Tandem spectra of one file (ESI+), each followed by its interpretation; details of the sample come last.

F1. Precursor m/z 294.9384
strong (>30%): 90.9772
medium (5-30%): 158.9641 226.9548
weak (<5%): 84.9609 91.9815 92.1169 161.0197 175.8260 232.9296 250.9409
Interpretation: Reads as inorganic or metal-containing ion. RT 45 s.

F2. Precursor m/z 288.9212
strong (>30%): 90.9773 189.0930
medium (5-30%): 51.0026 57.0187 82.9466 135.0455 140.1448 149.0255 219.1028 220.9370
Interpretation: Reads as inorganic or metal-containing ion. A better scan would help confirm this. RT 55 s.

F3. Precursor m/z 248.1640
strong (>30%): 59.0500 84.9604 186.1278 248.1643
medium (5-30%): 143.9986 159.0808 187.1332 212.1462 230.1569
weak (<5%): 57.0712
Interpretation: Ion C15H22NO2+, likely [M+H]+ of C15H21NO2; structure open. RT 134 s.

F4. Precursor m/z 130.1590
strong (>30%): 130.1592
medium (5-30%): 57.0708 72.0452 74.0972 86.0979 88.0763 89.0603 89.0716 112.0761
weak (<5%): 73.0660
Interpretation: Composition C8H20N+; not identified further. RT 149 s.

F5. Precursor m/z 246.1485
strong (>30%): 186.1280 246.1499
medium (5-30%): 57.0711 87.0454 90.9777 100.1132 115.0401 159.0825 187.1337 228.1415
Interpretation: Fragment formulas: 186.1280 C13H16N+, 159.0825 C11H11O+, 87.0454 C4H7O2+, 57.0711 C4H9+. Best ion formula, uncertain: C15H20NO2+. RT 156 s.
Possible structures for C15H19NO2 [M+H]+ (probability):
0.10 3-(1-butylindol-3-yl)propanoic acid, CCCCn1cc(CCC(=O)O)c2ccccc21
0.90 none of these

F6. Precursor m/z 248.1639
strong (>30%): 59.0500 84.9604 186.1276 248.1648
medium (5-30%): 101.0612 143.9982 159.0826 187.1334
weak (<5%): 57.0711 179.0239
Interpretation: Ion C15H22NO2+, likely [M+H]+ of C15H21NO2; structure open. RT 171 s.

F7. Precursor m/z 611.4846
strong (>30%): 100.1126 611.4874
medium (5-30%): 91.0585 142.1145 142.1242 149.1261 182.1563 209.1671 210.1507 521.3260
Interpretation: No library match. No confident formula. By mass alone: 142.1242 C8H16NO+, 100.1126 C6H14N+. RT 219 s.

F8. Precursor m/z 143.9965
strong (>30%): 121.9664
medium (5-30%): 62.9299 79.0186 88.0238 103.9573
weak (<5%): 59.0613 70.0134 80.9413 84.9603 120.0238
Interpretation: Reads as inorganic or metal-containing ion. RT 246 s.

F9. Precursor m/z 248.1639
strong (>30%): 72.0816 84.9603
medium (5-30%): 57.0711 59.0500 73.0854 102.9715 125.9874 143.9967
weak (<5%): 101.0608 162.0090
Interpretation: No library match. No confident formula. By mass alone: 72.0816 C4H10N+, 59.0500 C3H7O+, 57.0711 C4H9+. RT 295 s.

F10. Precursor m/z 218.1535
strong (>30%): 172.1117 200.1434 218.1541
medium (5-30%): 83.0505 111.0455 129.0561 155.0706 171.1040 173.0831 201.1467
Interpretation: [M+H]+ of C14H19NO; a weak lead is 1-(2,3-dihydro-1H-inden-5-yl)-2-(methylamino)butan-1-one, CCC(NC)C(=O)c1ccc2c(c1)CCC2 or something close to it. RT 314 s.
Possible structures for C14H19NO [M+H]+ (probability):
0.41 1-(2,3-dihydro-1H-inden-5-yl)-2-(methylamino)butan-1-one, CCC(NC)C(=O)c1ccc2c(c1)CCC2
0.03 1-(2,3-dihydro-1H-inden-5-yl)-2-(ethylamino)propan-1-one, CCNC(C)C(=O)c1ccc2c(c1)CCC2
0.56 none of these

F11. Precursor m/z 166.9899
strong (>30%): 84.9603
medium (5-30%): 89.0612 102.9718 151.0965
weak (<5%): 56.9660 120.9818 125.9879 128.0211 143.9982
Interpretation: Reads as inorganic or metal-containing ion. RT 334 s.

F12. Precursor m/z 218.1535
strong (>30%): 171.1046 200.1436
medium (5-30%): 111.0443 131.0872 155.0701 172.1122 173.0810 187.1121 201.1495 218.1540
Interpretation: Fragments: 200.1436 C14H18N+, 187.1121 C13H15O+, 172.1122 C12H14N+, 131.0872 C10H11+. [M+H]+ of C14H19NO; a weak lead is 1-(2,3-dihydro-1H-inden-5-yl)-2-(methylamino)butan-1-one, CCC(NC)C(=O)c1ccc2c(c1)CCC2 or something close to it. RT 338 s.
Possible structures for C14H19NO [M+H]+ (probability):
0.41 1-(2,3-dihydro-1H-inden-5-yl)-2-(methylamino)butan-1-one, CCC(NC)C(=O)c1ccc2c(c1)CCC2
0.03 1-(2,3-dihydro-1H-inden-5-yl)-2-(ethylamino)propan-1-one, CCNC(C)C(=O)c1ccc2c(c1)CCC2
0.56 none of these

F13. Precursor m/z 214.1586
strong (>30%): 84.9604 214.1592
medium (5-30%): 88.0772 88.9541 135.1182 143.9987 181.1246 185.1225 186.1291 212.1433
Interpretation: Best ion formula, uncertain: C15H20N+. A better scan would help confirm this. RT 361 s.

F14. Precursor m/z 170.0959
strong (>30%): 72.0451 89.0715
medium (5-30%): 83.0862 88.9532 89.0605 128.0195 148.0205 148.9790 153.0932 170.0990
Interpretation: Best ion formula, uncertain: C12H12N+. Possibly formed in the source. Much of the strong signal is not assigned to this ion. RT 363 s.

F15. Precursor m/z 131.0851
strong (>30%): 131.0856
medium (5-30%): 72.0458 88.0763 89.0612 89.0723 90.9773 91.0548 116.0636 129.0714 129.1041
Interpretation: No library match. No confident formula. By mass alone: 129.0714 C10H9+, 91.0548 C7H7+. RT 366 s.

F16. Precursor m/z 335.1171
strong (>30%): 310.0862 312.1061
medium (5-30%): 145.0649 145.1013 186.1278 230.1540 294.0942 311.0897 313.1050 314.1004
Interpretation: Reads as metal adduct ion. RT 367 s.

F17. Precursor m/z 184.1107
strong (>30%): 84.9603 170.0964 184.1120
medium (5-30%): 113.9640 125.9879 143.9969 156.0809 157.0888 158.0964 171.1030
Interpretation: Ion C13H14N+, likely [M+H]+ of C13H13N; structure open. RT 367 s.

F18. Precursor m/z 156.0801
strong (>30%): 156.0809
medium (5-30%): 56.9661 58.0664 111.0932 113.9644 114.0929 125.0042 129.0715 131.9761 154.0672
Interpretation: Best ion formula, uncertain: C11H10N+. Possibly formed in the source. RT 368 s.

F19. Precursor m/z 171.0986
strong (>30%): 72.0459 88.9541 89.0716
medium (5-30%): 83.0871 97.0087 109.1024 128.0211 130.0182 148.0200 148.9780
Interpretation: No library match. No confident formula. By mass alone: 83.0871 C6H11+. RT 368 s.

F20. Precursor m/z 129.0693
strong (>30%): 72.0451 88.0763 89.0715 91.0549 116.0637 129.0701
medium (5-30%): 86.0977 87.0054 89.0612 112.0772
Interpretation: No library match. No confident formula. By mass alone: 91.0549 C7H7+. RT 368 s.

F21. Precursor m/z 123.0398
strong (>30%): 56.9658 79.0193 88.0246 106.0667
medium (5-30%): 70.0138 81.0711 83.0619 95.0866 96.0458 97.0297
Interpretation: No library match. No confident formula. RT 370 s.

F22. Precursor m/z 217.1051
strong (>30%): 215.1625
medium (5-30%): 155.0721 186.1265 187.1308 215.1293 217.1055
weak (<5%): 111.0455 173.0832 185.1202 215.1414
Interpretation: Best ion formula, uncertain: C10H17O5+. A better scan would help confirm this. Much of the strong signal is not assigned to this ion. RT 370 s.

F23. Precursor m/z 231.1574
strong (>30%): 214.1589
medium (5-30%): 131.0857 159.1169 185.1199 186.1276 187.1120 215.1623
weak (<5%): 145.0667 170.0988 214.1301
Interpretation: Best ion formula, uncertain: C15H20NO+. The selected precursor is its M+1 isotope peak. RT 371 s.

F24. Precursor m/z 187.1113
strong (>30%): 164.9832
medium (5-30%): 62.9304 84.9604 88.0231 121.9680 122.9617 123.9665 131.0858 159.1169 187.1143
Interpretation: Composition C13H15O+; not identified further. A better scan would help confirm this. Much of the strong signal is not assigned to this ion. RT 373 s.

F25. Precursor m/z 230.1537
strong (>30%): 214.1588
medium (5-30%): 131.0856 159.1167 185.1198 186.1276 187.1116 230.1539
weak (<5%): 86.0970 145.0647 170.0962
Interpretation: Best ion formula, uncertain: C15H20NO+. RT 379 s.

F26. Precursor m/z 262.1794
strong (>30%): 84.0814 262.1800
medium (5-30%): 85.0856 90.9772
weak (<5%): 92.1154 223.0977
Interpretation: Ion C16H24NO2+, likely [M+H]+ of C16H23NO2; structure open. RT 382 s.

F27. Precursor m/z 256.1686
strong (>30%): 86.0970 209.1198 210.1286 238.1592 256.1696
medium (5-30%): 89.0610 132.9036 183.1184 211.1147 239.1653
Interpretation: Best ion formula, uncertain: C17H22NO+. RT 408 s.

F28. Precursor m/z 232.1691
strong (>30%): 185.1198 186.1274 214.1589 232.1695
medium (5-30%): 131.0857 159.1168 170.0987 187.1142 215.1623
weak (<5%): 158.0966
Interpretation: Main product ions: 214.1589 C15H20N+, 187.1142 C13H15O+, 186.1274 C13H16N+. [M+H]+ of C15H21NO, probably Indanyl-N-ethylbuphedrone, CCNC(CC)C(=O)c1ccc2c(c1)CCC2. RT 416 s.
Possible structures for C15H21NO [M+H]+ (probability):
0.72 Indanyl-N-ethylbuphedrone, CCNC(CC)C(=O)c1ccc2c(c1)CCC2
0.28 none of these

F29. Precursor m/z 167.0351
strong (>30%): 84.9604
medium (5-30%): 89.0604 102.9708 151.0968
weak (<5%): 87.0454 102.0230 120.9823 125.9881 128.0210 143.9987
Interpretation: Reads as calcium adduct ion (CaC5H12O2Na+). RT 420 s.

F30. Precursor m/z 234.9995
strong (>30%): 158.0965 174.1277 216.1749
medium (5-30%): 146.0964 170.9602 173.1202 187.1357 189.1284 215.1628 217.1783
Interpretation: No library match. No confident formula. RT 435 s.

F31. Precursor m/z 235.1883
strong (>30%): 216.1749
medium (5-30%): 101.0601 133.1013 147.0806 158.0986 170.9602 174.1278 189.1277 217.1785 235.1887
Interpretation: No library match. Tentative formulas, best first: C12H27O4+, score 0.45. RT 435 s.

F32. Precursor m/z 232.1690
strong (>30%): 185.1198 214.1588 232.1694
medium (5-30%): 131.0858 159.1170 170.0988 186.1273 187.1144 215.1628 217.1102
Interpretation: [M+H]+ of C15H21NO, probably Indanyl-N-ethylbuphedrone, CCNC(CC)C(=O)c1ccc2c(c1)CCC2. RT 459 s.
Possible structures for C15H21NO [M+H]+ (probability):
0.72 Indanyl-N-ethylbuphedrone, CCNC(CC)C(=O)c1ccc2c(c1)CCC2
0.28 none of these

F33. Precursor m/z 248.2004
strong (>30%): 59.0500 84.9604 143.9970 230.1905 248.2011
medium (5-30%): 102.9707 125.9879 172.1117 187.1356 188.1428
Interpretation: Fragments: 230.1905 C16H24N+, 188.1428 C13H18N+, 59.0500 C3H7O+. Ion C16H26NO+, likely [M+H]+ of C16H25NO; structure open. Much of the strong signal is not assigned to this ion. RT 491 s.

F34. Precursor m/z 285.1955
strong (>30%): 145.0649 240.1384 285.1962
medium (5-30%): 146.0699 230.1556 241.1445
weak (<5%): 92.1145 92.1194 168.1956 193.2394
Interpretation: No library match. Tentative formulas, best first: C18H25N2O+, score 0.68. Top candidate: [M+H]+ of C18H24N2O. Under C18H25N2O+: main product ions: 240.1384 C16H18NO+, 230.1556 C15H20NO+, 145.0649 C10H9O+. Mass differences fit C2H7N to 240.1384. RT 496 s.

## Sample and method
Species named by the depositors: Law enforcement seizures, Powder
Preparation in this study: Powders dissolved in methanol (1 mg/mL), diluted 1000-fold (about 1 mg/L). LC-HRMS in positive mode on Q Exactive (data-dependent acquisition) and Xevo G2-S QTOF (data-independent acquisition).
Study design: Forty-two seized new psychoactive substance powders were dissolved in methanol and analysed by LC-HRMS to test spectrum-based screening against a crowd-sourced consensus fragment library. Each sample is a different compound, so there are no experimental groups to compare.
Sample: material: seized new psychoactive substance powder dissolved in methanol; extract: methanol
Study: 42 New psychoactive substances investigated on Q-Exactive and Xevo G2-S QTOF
